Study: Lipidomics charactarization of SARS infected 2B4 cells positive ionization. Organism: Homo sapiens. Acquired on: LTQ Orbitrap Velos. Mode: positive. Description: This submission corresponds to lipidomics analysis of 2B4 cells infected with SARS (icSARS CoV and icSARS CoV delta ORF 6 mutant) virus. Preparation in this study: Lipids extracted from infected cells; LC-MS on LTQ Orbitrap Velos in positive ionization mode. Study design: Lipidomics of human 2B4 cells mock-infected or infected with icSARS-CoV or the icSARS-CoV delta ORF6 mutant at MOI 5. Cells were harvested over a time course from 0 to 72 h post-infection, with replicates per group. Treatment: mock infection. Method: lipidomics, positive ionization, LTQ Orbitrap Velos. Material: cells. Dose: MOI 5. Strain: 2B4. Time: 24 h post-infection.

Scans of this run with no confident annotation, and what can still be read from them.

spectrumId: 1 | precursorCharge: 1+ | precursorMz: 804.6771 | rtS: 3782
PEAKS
183.9994 ... 1000 <C3H7NO6P+>
420.3791 ... 43 <C27H50NO2+>
533.4570 ... 42
605.5620 ... 561
619.6187 ... 81
663.6357 ... 101
745.4955 ... 130
END
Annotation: Best ion formula, uncertain: C46H95NO7P+.

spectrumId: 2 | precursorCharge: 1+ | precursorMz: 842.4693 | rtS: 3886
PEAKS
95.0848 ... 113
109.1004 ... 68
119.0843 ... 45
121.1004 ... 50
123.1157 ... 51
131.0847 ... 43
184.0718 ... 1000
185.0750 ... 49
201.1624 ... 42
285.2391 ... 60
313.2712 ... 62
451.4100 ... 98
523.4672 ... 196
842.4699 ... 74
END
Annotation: By mass alone: 123.1157 C9H15+, 121.1004 C9H13+, 109.1004 C8H13+, 95.0848 C7H11+. No confident formula. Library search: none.

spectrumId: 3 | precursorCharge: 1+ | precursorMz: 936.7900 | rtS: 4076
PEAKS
311.2798 ... 47
591.5542 ... 1000
635.6005 ... 55
637.5365 ... 65 <C39H73O6+>
649.5610 ... 78
651.6548 ... 68
676.6051 ... 62
919.8316 ... 352
END
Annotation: Best ion formula, uncertain: C60H106NO6+. A better scan would help confirm this.

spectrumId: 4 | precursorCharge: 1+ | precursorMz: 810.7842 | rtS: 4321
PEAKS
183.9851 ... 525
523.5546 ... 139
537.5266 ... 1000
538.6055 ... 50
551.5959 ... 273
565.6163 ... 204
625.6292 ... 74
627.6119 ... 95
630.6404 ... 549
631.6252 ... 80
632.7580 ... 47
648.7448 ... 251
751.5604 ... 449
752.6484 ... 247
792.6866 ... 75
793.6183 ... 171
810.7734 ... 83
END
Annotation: Best ion formula, uncertain: C51H104NO5+. A better scan would help confirm this.

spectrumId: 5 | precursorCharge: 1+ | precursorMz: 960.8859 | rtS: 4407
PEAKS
547.6246 ... 54
549.5757 ... 69
575.5356 ... 566 <C38H71O3+>
577.5522 ... 296 <C38H73O3+>
579.6304 ... 60
603.6431 ... 370
605.6000 ... 131
607.6408 ... 73
631.6985 ... 108
633.6760 ... 82
635.6443 ... 104
659.6219 ... 694
660.7502 ... 45
661.6693 ... 835
663.7299 ... 1000 <C46H95O+>
687.7276 ... 918
689.7687 ... 222
715.8721 ... 76
926.0086 ... 57
944.0189 ... 384
END
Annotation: Best ion formula, uncertain: C61H118NO6+. Likely class: Glycerolipids.

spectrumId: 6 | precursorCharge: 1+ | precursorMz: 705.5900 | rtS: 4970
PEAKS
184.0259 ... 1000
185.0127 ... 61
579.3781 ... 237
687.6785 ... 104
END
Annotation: Formula candidates: C46H77N2O3+, score 0.09. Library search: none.

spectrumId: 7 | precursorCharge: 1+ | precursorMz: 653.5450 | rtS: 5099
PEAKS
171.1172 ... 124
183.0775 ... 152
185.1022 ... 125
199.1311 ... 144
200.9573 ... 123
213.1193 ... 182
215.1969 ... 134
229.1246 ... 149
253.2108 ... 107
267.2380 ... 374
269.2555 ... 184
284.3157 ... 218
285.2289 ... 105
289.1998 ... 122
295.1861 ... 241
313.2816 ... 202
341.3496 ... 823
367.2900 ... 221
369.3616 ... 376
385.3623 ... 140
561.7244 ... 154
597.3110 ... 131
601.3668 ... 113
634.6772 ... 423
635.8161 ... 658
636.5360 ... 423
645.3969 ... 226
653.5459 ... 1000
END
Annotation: No confident formula. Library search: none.
